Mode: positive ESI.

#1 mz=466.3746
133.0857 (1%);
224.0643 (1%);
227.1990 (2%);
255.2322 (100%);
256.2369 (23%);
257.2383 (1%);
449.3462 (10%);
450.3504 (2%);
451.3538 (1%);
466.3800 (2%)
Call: Tentatively CCCCCCCCCCCCCC(=O)OCCOCCOCCOCCOCCO or a related isomer (C24H48O7, [M+NH4]+). Class: Fatty Acyls. Elutes at 418 s.
Possible structures for C24H48O7 [M+NH4]+ (probability): CCCCCCCCCCCCCC(=O)OCCOCCOCCOCCOCCO: 0.67; other: 0.33
Annotated peaks: m/z 255.2322 C16H31O2+; m/z 449.3462 C24H49O7+ (loss of NH3)

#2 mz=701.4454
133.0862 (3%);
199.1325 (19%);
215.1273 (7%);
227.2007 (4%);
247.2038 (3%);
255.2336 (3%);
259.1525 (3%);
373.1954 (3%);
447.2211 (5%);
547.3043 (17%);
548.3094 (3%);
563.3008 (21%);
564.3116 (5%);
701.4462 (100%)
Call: Ion C35H66NaO12+, likely [M+Na]+ of C35H66O12; structure open. Another ion of the same compound would help confirm this. Elutes at 420 s.
Annotated peaks: m/z 133.0862 C6H13O3+; m/z 199.1325 C11H19O3+; m/z 215.1273 C11H19O4+; m/z 227.2007 C14H27O2+; m/z 563.3008 C25H48NaO12+; m/z 701.4462 precursor

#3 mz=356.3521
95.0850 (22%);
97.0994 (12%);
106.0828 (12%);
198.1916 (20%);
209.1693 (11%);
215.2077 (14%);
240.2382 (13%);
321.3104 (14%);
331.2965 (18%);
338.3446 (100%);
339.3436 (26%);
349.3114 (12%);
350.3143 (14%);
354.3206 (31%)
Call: Ion formula C22H46NO2+; adduct and structure open. Some main peaks are unassigned, so the spectrum may be mixed. Elutes at 425 s.

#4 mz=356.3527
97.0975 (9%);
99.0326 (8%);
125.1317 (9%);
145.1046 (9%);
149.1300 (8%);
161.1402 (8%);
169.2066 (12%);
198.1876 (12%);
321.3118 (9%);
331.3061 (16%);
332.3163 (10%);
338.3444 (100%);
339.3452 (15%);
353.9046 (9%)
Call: Ion formula C22H46NO2+; adduct and structure open. Elutes at 425 s.

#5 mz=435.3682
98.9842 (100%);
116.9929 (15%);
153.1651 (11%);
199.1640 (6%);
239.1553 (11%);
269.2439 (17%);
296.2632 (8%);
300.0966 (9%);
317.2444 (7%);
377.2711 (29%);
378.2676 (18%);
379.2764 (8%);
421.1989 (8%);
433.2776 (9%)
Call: Best ion formula, uncertain: C24H51O6+. A better scan would help confirm this. Some main peaks are unassigned, so the spectrum may be mixed. Elutes at 437 s.

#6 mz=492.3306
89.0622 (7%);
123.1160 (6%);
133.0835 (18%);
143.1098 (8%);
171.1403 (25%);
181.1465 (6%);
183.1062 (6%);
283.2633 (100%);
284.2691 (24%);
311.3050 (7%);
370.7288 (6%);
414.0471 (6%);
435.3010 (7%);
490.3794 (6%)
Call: Best ion formula, uncertain: C28H46NO6+. A better scan would help confirm this. Elutes at 439 s.
Annotated peaks: m/z 123.1160 C9H15+; m/z 283.2633 C18H35O2+

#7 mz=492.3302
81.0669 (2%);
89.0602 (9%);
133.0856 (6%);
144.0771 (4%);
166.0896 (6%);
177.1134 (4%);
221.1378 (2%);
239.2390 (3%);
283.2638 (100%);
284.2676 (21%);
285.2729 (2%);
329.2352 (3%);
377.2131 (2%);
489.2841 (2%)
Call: Best ion formula, uncertain: C28H46NO6+. A better scan would help confirm this. Elutes at 440 s.
Annotated peaks: m/z 283.2638 C18H35O2+

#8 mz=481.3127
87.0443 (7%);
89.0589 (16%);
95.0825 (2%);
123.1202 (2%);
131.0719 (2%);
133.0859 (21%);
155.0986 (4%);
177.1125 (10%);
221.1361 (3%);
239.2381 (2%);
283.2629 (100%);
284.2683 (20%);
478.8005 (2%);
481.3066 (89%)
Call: Small ions: 133.0859 C6H13O3+, 89.0589 C4H9O2+, 87.0443 C4H7O2+. Commonly read as 133.0859 (polyethylene glycol unit), 89.0589 (polyethylene glycol unit), though other structures fit. No formula scored well. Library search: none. Elutes at 440 s.

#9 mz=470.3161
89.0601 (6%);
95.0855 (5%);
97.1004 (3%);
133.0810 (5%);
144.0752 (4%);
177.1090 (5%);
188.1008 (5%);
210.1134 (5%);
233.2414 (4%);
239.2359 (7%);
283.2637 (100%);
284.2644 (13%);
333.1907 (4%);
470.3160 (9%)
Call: Small ions: 95.0855 C7H11+, 89.0601 C4H9O2+. No formula scored well. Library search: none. Elutes at 441 s.

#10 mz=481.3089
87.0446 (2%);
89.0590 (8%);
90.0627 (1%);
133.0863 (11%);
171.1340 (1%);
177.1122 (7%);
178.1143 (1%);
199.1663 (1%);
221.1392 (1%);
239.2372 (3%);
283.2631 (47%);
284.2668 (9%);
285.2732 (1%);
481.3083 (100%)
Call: Small ions: 133.0863 C6H13O3+, 89.0590 C4H9O2+. Commonly read as 133.0863 (polyethylene glycol unit), 89.0590 (polyethylene glycol unit), though other structures fit. No formula scored well. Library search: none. Elutes at 441 s.

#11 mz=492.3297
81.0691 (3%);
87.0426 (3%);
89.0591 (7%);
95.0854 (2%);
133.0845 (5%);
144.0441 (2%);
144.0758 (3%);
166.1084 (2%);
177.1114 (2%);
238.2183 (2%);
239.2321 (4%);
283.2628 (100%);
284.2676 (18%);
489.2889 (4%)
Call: Best ion formula, uncertain: C28H46NO6+. A better scan would help confirm this. Elutes at 441 s.
Annotated peaks: m/z 283.2628 C18H35O2+

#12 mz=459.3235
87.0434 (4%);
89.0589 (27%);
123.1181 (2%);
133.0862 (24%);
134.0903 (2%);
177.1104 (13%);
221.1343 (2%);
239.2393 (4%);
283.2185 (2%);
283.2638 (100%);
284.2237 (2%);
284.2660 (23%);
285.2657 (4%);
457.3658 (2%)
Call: Small ions: 133.0862 C6H13O3+, 89.0589 C4H9O2+. Commonly read as 133.0862 (polyethylene glycol unit), 89.0589 (polyethylene glycol unit), though other structures fit. No formula scored well. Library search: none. Elutes at 442 s.

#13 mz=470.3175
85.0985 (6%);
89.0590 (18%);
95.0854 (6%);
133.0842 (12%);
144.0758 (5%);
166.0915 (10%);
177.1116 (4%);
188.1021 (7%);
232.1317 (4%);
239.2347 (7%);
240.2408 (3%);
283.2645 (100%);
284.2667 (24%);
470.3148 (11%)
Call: Small ions: 95.0854 C7H11+, 89.0590 C4H9O2+. Commonly read as 89.0590 (polyethylene glycol unit), though other structures fit. No formula scored well. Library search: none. Elutes at 442 s.

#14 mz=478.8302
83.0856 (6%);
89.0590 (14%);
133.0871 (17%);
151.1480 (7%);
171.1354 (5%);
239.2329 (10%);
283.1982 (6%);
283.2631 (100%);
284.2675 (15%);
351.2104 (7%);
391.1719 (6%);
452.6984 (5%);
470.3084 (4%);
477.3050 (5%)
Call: Small ions: 151.1480 C11H19+, 89.0590 C4H9O2+, 83.0856 C6H11+. No formula scored well. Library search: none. Elutes at 442 s.

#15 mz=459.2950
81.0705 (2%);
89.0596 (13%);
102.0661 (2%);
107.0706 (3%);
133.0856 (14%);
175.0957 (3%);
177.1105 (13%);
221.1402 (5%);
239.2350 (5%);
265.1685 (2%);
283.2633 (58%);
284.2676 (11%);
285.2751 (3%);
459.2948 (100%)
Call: Losses from the precursor: C6H8O6 to 283.2633. Small ions: 89.0596 C4H9O2+. Commonly read as 89.0596 (polyethylene glycol unit), though other structures fit. No formula scored well. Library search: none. Elutes at 443 s.

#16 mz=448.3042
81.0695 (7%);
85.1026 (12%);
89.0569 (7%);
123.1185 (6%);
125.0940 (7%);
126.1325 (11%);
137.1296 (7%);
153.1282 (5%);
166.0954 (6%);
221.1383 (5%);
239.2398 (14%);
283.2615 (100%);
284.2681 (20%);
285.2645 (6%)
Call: Ion formula C26H42NO5+; adduct and structure open. A better scan would help confirm this. Elutes at 444 s.
Annotated peaks: m/z 81.0695 C6H9+; m/z 283.2615 C18H35O2+

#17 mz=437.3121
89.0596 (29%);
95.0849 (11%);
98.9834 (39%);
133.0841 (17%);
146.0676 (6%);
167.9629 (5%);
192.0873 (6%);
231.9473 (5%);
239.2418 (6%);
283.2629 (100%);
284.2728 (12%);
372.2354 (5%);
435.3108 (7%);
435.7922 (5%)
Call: Best ion formula, uncertain: C22H45O8+. A better scan would help confirm this. Elutes at 444 s.
Annotated peaks: m/z 89.0596 C4H9O2+; m/z 95.0849 C7H11+; m/z 283.2629 C18H35O2+

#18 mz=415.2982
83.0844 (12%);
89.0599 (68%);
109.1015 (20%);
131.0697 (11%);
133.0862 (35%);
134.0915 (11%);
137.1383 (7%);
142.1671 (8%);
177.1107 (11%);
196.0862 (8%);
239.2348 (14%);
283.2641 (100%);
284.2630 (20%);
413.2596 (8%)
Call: Small ions: 133.0862 C6H13O3+, 109.1015 C8H13+, 89.0599 C4H9O2+, 83.0844 C6H11+. Commonly read as 133.0862 (polyethylene glycol unit), 89.0599 (polyethylene glycol unit), though other structures fit. No formula scored well. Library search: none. Elutes at 444 s.

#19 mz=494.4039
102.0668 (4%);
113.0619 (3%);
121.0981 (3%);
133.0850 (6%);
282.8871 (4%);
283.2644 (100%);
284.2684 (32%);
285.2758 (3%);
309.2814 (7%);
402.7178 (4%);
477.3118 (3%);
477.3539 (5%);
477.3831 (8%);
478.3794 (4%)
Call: Ion formula C26H56NO7+; adduct and structure open. Some main peaks are unassigned, so the spectrum may be mixed. Elutes at 453 s.

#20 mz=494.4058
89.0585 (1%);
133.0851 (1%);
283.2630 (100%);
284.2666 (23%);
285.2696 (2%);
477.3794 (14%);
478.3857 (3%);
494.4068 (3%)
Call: Ion formula C26H56NO7+; adduct and structure open. Some main peaks are unassigned, so the spectrum may be mixed. Elutes at 455 s.

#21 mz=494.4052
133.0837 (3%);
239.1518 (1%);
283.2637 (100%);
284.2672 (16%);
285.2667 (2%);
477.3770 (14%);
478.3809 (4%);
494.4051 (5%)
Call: Ion formula C26H56NO7+; adduct and structure open. Some main peaks are unassigned, so the spectrum may be mixed. Elutes at 456 s.

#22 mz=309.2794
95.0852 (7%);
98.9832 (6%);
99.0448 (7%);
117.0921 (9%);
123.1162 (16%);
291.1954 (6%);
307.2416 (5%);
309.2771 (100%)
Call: Best ion formula, uncertain: C20H37O2+. Elutes at 462 s.
Possible structures for C20H36O2 [M+H]+ (probability): CCCC(O)COC1CC(C)(C)C2CCC3(C)CCCC12C3: 0.29; CCCC(CO)OC1CC(C)(C)C2CCC3(C)CCCC12C3: 0.20; CCC1(OC(=O)C(C)(CC(C)C)C(C)(C)C)CC2CCC1C2: 0.04; other: 0.47
Annotated peaks: m/z 95.0852 C7H11+; m/z 99.0448 C5H7O2+; m/z 123.1162 C9H15+; m/z 309.2771 precursor

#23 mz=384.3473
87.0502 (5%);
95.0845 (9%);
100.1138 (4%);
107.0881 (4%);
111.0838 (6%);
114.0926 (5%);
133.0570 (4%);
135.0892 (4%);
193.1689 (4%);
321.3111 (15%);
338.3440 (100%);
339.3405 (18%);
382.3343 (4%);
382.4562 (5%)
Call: Best ion formula, uncertain: C23H46NO3+. Elutes at 463 s.

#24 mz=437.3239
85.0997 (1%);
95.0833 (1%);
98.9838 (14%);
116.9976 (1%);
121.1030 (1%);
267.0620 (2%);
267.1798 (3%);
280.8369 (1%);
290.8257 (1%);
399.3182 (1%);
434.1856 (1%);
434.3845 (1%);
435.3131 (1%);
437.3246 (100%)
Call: Best ion formula, uncertain: C24H46NaO5+. Another ion of the same compound would help confirm this. Elutes at 463 s.

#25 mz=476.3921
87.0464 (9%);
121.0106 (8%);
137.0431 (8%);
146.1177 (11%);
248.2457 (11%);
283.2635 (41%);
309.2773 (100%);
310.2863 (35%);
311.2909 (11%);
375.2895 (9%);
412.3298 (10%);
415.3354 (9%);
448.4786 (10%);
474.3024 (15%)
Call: Best ion formula, uncertain: C26H54NO6+. A better scan would help confirm this. Some main peaks are unassigned, so the spectrum may be mixed. Elutes at 464 s.

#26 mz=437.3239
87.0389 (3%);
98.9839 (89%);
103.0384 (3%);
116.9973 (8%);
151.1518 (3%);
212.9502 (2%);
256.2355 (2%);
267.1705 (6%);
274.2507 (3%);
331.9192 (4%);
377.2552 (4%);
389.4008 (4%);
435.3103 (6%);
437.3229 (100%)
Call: Best ion formula, uncertain: C24H46NaO5+. Another ion of the same compound would help confirm this. Elutes at 465 s.

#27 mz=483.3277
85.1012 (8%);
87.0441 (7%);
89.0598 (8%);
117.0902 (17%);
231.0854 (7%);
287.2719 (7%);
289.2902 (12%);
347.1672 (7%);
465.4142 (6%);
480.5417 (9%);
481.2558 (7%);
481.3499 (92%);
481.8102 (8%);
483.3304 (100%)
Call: Small ions: 89.0598 C4H9O2+, 87.0441 C4H7O2+, 85.1012 C6H13+. No formula scored well. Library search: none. Elutes at 466 s.

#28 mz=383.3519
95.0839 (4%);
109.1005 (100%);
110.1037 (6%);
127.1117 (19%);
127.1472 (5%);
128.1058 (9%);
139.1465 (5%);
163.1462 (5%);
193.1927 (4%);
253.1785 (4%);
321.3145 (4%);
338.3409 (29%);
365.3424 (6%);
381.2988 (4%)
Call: Ion C24H47O3+, likely [M+H]+ of C24H46O3; structure open. Elutes at 468 s.
Annotated peaks: m/z 109.1005 C8H13+; m/z 127.1117 C8H15O+; m/z 127.1472 C9H19+; m/z 365.3424 C24H45O2+ (loss of H2O)

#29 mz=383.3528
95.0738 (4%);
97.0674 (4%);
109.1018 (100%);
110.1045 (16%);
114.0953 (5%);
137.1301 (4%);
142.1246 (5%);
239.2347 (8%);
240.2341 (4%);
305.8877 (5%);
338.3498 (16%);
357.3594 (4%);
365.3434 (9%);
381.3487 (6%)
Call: Best ion formula, uncertain: C24H47O3+. Elutes at 470 s.
Annotated peaks: m/z 109.1018 C8H13+

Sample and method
Organism: Homo sapiens
Acquired on: maXis impact HD
Run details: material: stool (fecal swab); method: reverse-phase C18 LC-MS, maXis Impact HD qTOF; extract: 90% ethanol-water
Project: American Gut Phase 1 - Metabolomics
Keywords: human, stool, fecal, metabolome
